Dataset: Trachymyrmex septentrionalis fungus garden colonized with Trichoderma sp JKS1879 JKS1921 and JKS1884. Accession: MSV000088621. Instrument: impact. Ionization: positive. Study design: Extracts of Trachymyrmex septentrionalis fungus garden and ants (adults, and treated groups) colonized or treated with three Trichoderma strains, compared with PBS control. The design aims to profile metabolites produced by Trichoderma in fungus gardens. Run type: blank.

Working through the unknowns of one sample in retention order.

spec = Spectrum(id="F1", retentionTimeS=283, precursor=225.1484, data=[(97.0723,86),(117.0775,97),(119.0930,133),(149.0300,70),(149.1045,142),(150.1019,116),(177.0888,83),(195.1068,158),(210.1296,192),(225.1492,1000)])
Tentative composition C13H21O3+. This spectrum alone may not be enough to confirm it.

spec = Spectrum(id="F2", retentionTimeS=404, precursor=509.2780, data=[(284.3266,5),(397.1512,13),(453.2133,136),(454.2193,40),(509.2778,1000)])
Ion formula C29H43NaO4P+; adduct and structure open. Another ion of the same compound would help confirm this.

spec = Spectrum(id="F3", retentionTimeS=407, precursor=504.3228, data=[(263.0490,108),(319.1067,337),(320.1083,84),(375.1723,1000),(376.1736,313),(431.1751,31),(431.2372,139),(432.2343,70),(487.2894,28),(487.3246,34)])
Tentatively CC(C)(C)c1cc2c(c(C(C)(C)C)c1)OP(=O)(O)Oc1c(cc(C(C)(C)C)cc1C(C)(C)C)C2 (C29H43O4P, [M+NH4]+).
Ranked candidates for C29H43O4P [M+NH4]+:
- CC(C)(C)c1cc2c(c(C(C)(C)C)c1)OP(=O)(O)Oc1c(cc(C(C)(C)C)cc1C(C)(C)C)C2 59%
- not listed 41%
Peaks:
- m/z 375.1723 C21H28O4P+
- m/z 431.2372 C25H36O4P+ (loss of C4H11N)
- m/z 432.2343 C24H35NO4P+ (loss of C5H12)

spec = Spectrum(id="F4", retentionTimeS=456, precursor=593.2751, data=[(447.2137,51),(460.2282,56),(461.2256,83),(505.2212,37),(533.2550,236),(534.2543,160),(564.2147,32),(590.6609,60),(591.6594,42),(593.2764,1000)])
Tentative composition C35H37N4O5+.
Peaks:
- m/z 461.2256 C31H29N2O2+
- m/z 505.2212 C35H27N3O+•
- m/z 533.2550 C33H33N4O3+ (loss of C2H4O2)
- m/z 534.2543 C34H34N2O4+•
- m/z 593.2764 C35H37N4O5+ precursor

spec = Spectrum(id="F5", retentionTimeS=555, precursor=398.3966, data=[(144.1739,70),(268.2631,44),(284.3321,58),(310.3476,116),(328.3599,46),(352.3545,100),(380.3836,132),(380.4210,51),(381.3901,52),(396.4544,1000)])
Tentative composition C25H52NO2+. A better scan would help confirm this. Much of the strong signal is not assigned to this ion.

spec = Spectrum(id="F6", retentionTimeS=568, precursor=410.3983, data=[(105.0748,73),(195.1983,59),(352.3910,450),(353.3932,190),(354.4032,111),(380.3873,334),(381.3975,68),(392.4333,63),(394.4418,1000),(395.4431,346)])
Tentative composition C26H52NO2+. Much of the strong signal is not assigned to this ion.
